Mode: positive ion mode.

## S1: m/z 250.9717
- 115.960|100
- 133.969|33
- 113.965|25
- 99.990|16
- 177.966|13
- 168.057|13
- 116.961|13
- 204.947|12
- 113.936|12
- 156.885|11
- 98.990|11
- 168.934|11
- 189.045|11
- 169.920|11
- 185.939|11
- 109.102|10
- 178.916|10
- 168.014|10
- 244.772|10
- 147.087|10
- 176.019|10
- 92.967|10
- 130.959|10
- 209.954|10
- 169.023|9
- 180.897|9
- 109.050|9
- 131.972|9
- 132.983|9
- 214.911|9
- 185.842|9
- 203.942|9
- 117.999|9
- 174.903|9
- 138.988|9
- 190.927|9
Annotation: Unassigned. RT 4.1 min.

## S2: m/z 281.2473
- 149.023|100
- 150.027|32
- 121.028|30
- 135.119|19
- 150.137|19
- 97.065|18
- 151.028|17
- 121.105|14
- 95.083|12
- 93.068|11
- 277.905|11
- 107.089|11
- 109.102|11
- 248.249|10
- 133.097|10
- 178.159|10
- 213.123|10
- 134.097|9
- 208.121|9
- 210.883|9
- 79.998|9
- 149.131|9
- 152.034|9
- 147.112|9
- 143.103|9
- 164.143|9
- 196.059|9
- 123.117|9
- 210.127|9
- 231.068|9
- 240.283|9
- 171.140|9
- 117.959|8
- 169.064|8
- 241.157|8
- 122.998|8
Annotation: Tentative composition C18H33O2+. Some main peaks are unassigned, so the spectrum may be mixed. RT 6.7 min.

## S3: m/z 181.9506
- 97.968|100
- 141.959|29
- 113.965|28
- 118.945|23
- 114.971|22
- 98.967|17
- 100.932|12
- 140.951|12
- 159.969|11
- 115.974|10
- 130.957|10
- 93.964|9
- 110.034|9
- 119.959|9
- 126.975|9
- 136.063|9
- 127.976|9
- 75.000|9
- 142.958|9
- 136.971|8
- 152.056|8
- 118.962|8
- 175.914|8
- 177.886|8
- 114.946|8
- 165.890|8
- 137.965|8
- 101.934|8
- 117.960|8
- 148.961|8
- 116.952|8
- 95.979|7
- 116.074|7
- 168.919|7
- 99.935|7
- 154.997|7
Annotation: Likely inorganic or metal-containing ion. This scan alone may not settle the call. Estimated probability 0.78. RT 7.9 min.

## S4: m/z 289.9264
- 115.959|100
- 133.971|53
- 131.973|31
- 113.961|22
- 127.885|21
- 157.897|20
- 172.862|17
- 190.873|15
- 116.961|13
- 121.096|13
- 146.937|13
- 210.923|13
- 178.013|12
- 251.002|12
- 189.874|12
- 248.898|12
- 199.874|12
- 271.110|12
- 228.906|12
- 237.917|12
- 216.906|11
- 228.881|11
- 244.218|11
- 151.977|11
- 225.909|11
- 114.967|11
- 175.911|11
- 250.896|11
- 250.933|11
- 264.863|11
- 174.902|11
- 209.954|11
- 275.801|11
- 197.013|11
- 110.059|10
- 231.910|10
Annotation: Precursor loses CH2O2 + H2O to 225.909. RT 8.1 min.

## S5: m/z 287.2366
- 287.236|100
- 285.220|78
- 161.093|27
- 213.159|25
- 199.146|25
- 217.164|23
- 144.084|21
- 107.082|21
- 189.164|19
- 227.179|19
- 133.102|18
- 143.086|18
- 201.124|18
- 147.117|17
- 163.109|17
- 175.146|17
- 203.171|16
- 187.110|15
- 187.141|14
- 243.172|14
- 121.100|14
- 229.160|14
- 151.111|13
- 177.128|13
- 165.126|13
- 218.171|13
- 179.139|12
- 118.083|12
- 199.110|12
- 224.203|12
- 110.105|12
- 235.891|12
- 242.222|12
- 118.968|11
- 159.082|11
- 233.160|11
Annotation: Tentative composition C20H31O+. RT 10.9 min.

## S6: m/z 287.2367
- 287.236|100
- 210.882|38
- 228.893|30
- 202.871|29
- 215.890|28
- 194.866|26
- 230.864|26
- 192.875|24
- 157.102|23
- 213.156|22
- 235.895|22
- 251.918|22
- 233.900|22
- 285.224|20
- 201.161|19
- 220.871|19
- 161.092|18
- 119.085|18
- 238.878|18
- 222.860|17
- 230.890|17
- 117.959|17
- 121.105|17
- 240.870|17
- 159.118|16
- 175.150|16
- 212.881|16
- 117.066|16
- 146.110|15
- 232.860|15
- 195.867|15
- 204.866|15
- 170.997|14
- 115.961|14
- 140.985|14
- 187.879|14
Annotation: Tentative composition C20H31O+. Some main peaks are unassigned, so the spectrum may be mixed. RT 11.2 min.

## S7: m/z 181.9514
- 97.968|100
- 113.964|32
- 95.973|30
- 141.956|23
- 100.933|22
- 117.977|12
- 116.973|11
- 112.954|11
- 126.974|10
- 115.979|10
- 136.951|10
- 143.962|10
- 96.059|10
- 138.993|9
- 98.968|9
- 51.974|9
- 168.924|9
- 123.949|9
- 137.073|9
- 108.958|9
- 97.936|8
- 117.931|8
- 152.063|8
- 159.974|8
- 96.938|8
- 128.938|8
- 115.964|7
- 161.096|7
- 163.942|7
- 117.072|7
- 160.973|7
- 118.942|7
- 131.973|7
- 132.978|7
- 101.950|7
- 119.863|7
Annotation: Likely inorganic or metal-containing ion. Estimated probability 0.80. RT 11.9 min.

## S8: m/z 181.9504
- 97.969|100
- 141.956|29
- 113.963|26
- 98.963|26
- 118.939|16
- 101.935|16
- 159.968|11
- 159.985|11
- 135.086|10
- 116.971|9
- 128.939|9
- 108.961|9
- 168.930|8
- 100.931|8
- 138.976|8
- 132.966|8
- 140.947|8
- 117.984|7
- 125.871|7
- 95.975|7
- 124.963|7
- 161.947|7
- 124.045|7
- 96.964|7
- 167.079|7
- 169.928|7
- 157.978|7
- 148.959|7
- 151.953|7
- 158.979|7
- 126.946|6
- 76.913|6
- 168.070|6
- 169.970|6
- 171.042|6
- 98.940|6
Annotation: Likely inorganic or metal-containing ion. This scan alone may not settle the call. Estimated probability 0.78. RT 15.9 min.

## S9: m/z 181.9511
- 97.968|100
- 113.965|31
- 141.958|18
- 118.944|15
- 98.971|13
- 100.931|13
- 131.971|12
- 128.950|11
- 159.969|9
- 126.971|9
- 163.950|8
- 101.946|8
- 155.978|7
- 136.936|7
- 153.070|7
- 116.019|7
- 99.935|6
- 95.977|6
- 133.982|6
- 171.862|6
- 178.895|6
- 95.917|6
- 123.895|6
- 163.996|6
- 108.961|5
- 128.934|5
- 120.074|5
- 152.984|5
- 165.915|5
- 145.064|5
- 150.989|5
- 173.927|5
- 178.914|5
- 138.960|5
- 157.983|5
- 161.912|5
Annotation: Likely inorganic or metal-containing ion. Estimated probability 0.80. RT 16.0 min.

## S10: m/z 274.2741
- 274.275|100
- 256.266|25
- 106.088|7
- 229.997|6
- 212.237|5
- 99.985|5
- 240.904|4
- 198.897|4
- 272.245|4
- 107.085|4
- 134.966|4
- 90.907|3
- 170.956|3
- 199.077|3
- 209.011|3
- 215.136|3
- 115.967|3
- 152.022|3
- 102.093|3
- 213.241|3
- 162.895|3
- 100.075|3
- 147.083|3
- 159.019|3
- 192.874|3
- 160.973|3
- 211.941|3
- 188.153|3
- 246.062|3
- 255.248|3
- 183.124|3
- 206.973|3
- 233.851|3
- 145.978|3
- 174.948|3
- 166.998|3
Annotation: Tentative composition C16H36NO2+. RT 18.0 min.

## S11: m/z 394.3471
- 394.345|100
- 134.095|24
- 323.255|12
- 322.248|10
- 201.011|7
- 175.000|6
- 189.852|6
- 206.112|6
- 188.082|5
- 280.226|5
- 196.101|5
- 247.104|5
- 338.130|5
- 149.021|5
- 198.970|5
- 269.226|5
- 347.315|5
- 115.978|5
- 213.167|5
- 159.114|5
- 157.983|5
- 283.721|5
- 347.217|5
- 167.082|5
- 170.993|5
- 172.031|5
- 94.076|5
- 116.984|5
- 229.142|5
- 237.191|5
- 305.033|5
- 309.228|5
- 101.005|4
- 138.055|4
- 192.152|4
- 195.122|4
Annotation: Tentative composition C28H44N+. This scan alone may not settle the call. RT 18.9 min.

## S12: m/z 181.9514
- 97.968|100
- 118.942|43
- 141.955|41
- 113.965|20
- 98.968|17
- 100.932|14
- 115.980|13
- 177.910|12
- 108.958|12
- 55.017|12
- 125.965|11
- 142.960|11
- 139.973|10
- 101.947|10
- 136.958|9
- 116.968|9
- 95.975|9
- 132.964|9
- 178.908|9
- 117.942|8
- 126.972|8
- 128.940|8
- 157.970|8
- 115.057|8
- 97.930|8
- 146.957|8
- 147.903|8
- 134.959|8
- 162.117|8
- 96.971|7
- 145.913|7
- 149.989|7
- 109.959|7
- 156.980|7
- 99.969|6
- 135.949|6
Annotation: Likely inorganic or metal-containing ion. Estimated probability 0.80. RT 19.9 min.

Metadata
Source: Homo sapiens
Instrument: maXis
Study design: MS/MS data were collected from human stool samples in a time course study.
Method: maXis instrument, MS/MS
Material: stool
Data set: Human Stool Study from Human Stool
